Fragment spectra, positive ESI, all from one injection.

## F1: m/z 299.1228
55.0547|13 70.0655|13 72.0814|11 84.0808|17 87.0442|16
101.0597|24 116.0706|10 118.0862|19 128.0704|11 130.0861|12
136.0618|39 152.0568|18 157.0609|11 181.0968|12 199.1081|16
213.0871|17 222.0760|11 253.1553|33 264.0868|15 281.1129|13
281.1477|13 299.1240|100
Tentative composition C13H19N2O6+. This ion alone may not settle the call. Confidence 0.50. RT 0.4 min.
Assigned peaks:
- 299.1240 C13H19N2O6+ precursor
- 281.1129 C13H17N2O5+ loss of H2O
- 264.0868 C13H14NO5+ loss of H2O + NH3
- 222.0760 C11H12NO4+ loss of C2H7NO2
- 213.0871 C9H13N2O4+ loss of C4H6O2
- 199.1081 C9H15N2O3+
- 181.0968 C9H13N2O2+
- 157.0609 C6H9N2O3+
- 130.0861 C6H12NO2+
- 128.0704 C6H10NO2+
- 118.0862 C5H12NO2+
- 116.0706 C5H10NO2+
- 101.0597 C5H9O2+
- 87.0442 C4H7O2+
- 84.0808 C5H10N+
- 72.0814 C4H10N+
- 70.0655 C4H8N+
- 55.0547 C4H7+

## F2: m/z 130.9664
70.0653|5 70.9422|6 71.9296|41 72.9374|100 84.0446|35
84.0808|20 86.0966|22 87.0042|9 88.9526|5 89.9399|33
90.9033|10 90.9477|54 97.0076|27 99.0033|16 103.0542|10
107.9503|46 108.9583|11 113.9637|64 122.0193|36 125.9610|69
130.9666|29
Likely inorganic or metal-containing ion. Confidence 0.80. RT 0.7 min.

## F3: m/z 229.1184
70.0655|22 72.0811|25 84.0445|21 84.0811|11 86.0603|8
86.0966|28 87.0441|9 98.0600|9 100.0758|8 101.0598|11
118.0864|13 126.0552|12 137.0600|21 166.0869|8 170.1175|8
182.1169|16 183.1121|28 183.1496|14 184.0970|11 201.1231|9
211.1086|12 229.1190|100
C10H17N2O4+; most likely C10H16N2O4 as [M+H]+. No structure assigned. Likely class: Carboxylic acids and derivatives. Confidence 0.84. RT 0.5 min.
Assigned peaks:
- 229.1190 C10H17N2O4+ precursor
- 211.1086 C10H15N2O3+ loss of H2O
- 201.1231 C9H17N2O3+ loss of CO
- 184.0970 C9H14NO3+ loss of CH3NO
- 183.1121 C9H15N2O2+ loss of CH2O2
- 170.1175 C9H16NO2+ loss of CHNO2
- 166.0869 C9H12NO2+ loss of CH5NO2
- 137.0600 C8H9O2+ loss of C2H8N2O2
- 126.0552 C6H8NO2+
- 118.0864 C5H12NO2+
- 101.0598 C5H9O2+
- 100.0758 C5H10NO+
- 98.0600 C5H8NO+
- 87.0441 C4H7O2+
- 86.0966 C5H12N+
- 86.0603 C4H8NO+
- 84.0811 C5H10N+
- 84.0445 C4H6NO+
- 72.0811 C4H10N+
- 70.0655 C4H8N+

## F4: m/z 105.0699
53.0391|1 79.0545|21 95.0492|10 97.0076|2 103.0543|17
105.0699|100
The ion is C8H9+. RT 0.6 min.

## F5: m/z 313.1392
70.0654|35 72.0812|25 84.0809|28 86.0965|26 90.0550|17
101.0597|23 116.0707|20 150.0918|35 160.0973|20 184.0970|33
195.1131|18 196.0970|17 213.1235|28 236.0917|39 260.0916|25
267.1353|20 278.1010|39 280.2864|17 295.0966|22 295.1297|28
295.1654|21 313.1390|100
C14H21N2O6+; most likely C14H20N2O6 as [M+H]+. No structure assigned. Confidence 0.84. RT 0.6 min.
Assigned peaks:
- 313.1390 C14H21N2O6+ precursor
- 295.1297 C14H19N2O5+ loss of H2O
- 260.0916 C14H14NO4+ loss of 2 H2O + NH3
- 236.0917 C12H14NO4+ loss of C2H7NO2
- 213.1235 C10H17N2O3+
- 196.0970 C10H14NO3+
- 195.1131 C10H15N2O2+
- 184.0970 C9H14NO3+
- 160.0973 C7H14NO3+
- 150.0918 C9H12NO+
- 116.0707 C5H10NO2+
- 101.0597 C5H9O2+
- 90.0550 C3H8NO2+
- 86.0965 C5H12N+
- 84.0809 C5H10N+
- 72.0812 C4H10N+
- 70.0654 C4H8N+
Structure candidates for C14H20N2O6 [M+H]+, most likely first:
- O=C(O)CCC(=O)NCCCC(NCc1ccco1)C(=O)O (in silico) 0.13
- C#CCCC(=O)NCCCC(NC(=O)CCC(=O)O)C(=O)O (in silico) 0.04
- none of these 0.83

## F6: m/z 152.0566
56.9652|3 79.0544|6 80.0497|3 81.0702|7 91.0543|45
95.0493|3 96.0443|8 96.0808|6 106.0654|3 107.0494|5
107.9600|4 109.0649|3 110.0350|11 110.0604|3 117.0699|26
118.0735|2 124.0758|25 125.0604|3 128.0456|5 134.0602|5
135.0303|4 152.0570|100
The ion is C5H6N5O+. RT 0.6 min.

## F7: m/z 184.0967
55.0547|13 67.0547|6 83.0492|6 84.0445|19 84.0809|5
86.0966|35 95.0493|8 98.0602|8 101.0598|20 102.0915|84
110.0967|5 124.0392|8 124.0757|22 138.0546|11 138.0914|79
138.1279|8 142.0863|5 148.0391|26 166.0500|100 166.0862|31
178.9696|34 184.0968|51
The ion is C9H14NO3+. Confidence 0.99. RT 0.5 min.
Assigned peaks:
- 184.0968 C9H14NO3+ precursor
- 166.0862 C9H12NO2+ loss of H2O
- 142.0863 C7H12NO2+ loss of C2H2O
- 138.0914 C8H12NO+ loss of CH2O2
- 138.0546 C7H8NO2+ loss of C2H6O
- 124.0757 C7H10NO+ loss of C2H4O2
- 124.0392 C6H6NO2+ loss of C3H8O
- 110.0967 C7H12N+ loss of C2H2O3
- 102.0915 C5H12NO+ loss of C4H2O2
- 101.0598 C5H9O2+ loss of C4H5NO
- 98.0602 C5H8NO+ loss of C4H6O2
- 95.0493 C6H7O+ loss of C3H7NO2
- 86.0966 C5H12N+ loss of C4H2O3
- 84.0809 C5H10N+
- 84.0445 C4H6NO+
- 83.0492 C5H7O+
- 67.0547 C5H7+
- 55.0547 C4H7+

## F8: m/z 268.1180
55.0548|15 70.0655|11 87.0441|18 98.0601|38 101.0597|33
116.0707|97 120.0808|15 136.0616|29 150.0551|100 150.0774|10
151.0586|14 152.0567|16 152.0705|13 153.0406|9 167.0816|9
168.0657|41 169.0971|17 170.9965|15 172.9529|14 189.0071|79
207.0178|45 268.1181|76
C13H18NO5+; most likely C13H17NO5 as [M+H]+. No structure assigned. A better scan would help confirm this. Confidence 0.70. RT 0.5 min.
Assigned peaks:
- 268.1181 C13H18NO5+ precursor
- 168.0657 C8H10NO3+
- 152.0705 C8H10NO2+
- 150.0551 C8H8NO2+
- 120.0808 C8H10N+
- 116.0707 C5H10NO2+
- 101.0597 C5H9O2+
- 98.0601 C5H8NO+
- 87.0441 C4H7O2+
- 70.0655 C4H8N+
- 55.0548 C4H7+

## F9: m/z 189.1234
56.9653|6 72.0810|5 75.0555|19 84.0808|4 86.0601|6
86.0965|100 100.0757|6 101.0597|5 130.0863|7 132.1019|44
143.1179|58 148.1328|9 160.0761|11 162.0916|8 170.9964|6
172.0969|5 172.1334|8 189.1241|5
[M+H]+ of C8H16N2O3; a weak lead is Gly-Ile, CCC(C)C(NC(=O)CN)C(=O)O or something close to it. Likely class: Carboxylic acids and derivatives. Confidence 0.55. RT 0.5 min.
Assigned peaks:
- 189.1241 C8H17N2O3+ precursor
- 172.0969 C8H14NO3+ loss of NH3
- 143.1179 C7H15N2O+ loss of CH2O2
- 132.1019 C6H14NO2+ loss of C2H3NO
- 130.0863 C6H12NO2+ loss of C2H5NO
- 101.0597 C5H9O2+ loss of C3H8N2O
- 100.0757 C5H10NO+ loss of C3H7NO2
- 86.0965 C5H12N+
- 86.0601 C4H8NO+
- 84.0808 C5H10N+
- 75.0555 C2H7N2O+
- 72.0810 C4H10N+
Structure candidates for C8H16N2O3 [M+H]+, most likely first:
- Gly-Ile, CCC(C)C(NC(=O)CN)C(=O)O 0.55
- Gly-Leu, CC(C)CC(NC(=O)CN)C(=O)O 0.06
- none of these 0.39

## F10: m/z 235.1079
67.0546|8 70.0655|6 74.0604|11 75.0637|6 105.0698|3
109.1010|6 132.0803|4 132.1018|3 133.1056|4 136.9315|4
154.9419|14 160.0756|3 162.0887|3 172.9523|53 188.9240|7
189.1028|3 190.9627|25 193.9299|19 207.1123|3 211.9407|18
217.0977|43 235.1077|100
Tentative composition C12H15N2O3+. A better scan would help confirm this. RT 0.6 min.

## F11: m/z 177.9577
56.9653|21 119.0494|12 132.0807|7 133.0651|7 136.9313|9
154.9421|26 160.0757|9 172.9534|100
Likely inorganic or metal-containing ion. Confidence 0.80. RT 0.6 min.

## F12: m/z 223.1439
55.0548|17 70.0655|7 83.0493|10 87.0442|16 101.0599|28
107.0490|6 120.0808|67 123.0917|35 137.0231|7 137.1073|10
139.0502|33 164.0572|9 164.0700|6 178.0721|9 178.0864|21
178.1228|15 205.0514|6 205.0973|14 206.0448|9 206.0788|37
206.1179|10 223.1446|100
The ion is C12H19N2O2+. A better scan would help confirm this. Confidence 0.95. RT 0.6 min.
Assigned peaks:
- 223.1446 C12H19N2O2+ precursor
- 206.1179 C12H16NO2+ loss of NH3
- 178.1228 C11H16NO+ loss of CH3NO
- 178.0864 C10H12NO2+ loss of C2H7N
- 164.0700 C9H10NO2+ loss of C3H9N
- 139.0502 C6H7N2O2+ loss of C6H12
- 137.1073 C8H13N2+ loss of C4H6O2
- 123.0917 C7H11N2+
- 120.0808 C8H10N+
- 107.0490 C7H7O+
- 101.0599 C5H9O2+
- 87.0442 C4H7O2+
- 83.0493 C5H7O+
- 70.0655 C4H8N+
- 55.0548 C4H7+

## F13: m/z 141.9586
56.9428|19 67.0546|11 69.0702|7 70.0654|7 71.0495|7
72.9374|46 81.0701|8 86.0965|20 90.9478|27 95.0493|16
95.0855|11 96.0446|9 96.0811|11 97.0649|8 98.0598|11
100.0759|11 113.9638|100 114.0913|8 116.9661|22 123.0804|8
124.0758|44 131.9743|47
Reads as iron adduct ion (FeC3H4NO2+). Confidence 0.90. RT 0.6 min.

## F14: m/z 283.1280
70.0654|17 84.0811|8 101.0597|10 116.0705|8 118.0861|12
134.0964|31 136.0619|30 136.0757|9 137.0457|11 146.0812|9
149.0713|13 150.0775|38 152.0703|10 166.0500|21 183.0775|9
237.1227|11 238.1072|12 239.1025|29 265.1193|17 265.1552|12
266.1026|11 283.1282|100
Tentative composition C13H19N2O5+. A better scan would help confirm this. Confidence 0.82. RT 0.5 min.
Assigned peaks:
- 283.1282 C13H19N2O5+ precursor
- 266.1026 C13H16NO5+ loss of NH3
- 265.1193 C13H17N2O4+ loss of H2O
- 239.1025 C11H15N2O4+ loss of C2H4O
- 238.1072 C12H16NO4+ loss of CH3NO
- 237.1227 C12H17N2O3+ loss of CH2O2
- 166.0500 C8H8NO3+
- 152.0703 C8H10NO2+
- 149.0713 C8H9N2O+
- 146.0812 C6H12NO3+
- 136.0757 C8H10NO+
- 134.0964 C9H12N+
- 118.0861 C5H12NO2+
- 116.0705 C5H10NO2+
- 101.0597 C5H9O2+
- 84.0811 C5H10N+
- 70.0654 C4H8N+

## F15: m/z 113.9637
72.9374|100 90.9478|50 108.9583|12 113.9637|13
Reads as iron adduct ion (FeC2H4NO+). Confidence 0.97. RT 0.6 min.

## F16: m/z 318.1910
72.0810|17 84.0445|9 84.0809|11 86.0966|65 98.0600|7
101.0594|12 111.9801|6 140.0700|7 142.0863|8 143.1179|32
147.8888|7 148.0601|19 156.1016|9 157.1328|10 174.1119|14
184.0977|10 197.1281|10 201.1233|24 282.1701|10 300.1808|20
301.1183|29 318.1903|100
Tentative composition C15H28NO6+. A better scan would help confirm this. Confidence 0.82. RT 0.6 min.
Assigned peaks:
- 318.1903 C15H28NO6+ precursor
- 300.1808 C15H26NO5+ loss of H2O
- 282.1701 C15H24NO4+ loss of 2 H2O
- 184.0977 C9H14NO3+
- 174.1119 C8H16NO3+
- 156.1016 C8H14NO2+
- 148.0601 C5H10NO4+
- 142.0863 C7H12NO2+
- 140.0700 C7H10NO2+
- 101.0594 C5H9O2+
- 98.0600 C5H8NO+
- 86.0966 C5H12N+
- 84.0809 C5H10N+
- 84.0445 C4H6NO+
- 72.0810 C4H10N+
Structure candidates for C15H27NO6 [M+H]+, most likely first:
- CC(C)C(O)(C(=O)OCC1CC[N+]2([O-])CCC(O)C12)C(C)O 0.17
- CC(C)C(O)(C(=O)OC1CC[N+]2([O-])CCC(CO)C12)C(C)O 0.11
- none of these 0.72

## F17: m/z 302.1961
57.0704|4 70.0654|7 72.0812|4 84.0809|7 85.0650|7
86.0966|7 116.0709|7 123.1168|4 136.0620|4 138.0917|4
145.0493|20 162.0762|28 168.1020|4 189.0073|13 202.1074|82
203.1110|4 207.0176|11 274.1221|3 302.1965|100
Tentatively CC1(C)CC(O)CC(C)(C)N1CCOC(=O)CCC(=O)O (C15H27NO5, [M+H]+). Confidence 0.70. RT 0.5 min.
Assigned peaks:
- 302.1965 C15H28NO5+ precursor
- 202.1074 C9H16NO4+
- 168.1020 C9H14NO2+
- 162.0762 C6H12NO4+
- 145.0493 C6H9O4+
- 138.0917 C8H12NO+
- 123.1168 C9H15+
- 116.0709 C5H10NO2+
- 86.0966 C5H12N+
- 85.0650 C5H9O+
- 84.0809 C5H10N+
- 72.0812 C4H10N+
- 70.0654 C4H8N+
- 57.0704 C4H9+
Structure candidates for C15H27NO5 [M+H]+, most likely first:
- CC1(C)CC(O)CC(C)(C)N1CCOC(=O)CCC(=O)O 0.70
- none of these 0.30

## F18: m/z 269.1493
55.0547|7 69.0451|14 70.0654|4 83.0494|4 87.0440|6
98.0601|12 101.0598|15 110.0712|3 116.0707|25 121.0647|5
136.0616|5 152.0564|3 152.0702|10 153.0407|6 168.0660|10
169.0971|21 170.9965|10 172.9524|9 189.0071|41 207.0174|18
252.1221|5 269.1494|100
Tentative composition C13H21N2O4+. A better scan would help confirm this. Confidence 0.79. RT 0.5 min.
Assigned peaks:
- 269.1494 C13H21N2O4+ precursor
- 252.1221 C13H18NO4+ loss of NH3
- 169.0971 C8H13N2O2+
- 168.0660 C8H10NO3+
- 152.0702 C8H10NO2+
- 121.0647 C8H9O+
- 116.0707 C5H10NO2+
- 101.0598 C5H9O2+
- 98.0601 C5H8NO+
- 87.0440 C4H7O2+
- 83.0494 C5H7O+
- 70.0654 C4H8N+
- 69.0451 C3H5N2+
- 55.0547 C4H7+

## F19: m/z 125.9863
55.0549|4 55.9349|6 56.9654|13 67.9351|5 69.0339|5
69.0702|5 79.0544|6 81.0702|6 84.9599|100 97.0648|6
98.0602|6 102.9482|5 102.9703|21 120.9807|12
Reads as calcium adduct ion (CaC3H4NO2+). Confidence 0.65. RT 0.6 min.

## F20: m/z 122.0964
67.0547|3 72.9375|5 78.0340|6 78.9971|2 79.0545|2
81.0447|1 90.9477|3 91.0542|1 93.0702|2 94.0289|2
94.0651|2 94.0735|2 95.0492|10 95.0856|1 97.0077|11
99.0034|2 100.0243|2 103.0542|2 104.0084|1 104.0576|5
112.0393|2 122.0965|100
Tentative composition C8H12N+. A better scan would help confirm this. RT 0.5 min.

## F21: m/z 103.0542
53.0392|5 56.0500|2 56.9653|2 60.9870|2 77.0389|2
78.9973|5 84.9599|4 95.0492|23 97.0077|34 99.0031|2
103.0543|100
The ion is C8H7+. May be an in-source fragment. RT 0.5 min.

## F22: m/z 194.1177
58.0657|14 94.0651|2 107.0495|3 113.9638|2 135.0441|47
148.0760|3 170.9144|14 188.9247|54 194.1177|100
The ion is C11H16NO2+. RT 0.6 min.

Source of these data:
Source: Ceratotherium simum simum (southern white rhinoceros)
Mass spectrometer: Q Exactive
Run details: method: C18 reverse phase, positive ESI, Q Exactive; health: healthy; latitude and longitude as deposited: 32.88 N, 117.23 W; setting: zoo; sex: female; extract: methanol-water (1:1); material: feces
Dataset: SD Zoo - Rhino fecal samples 2019
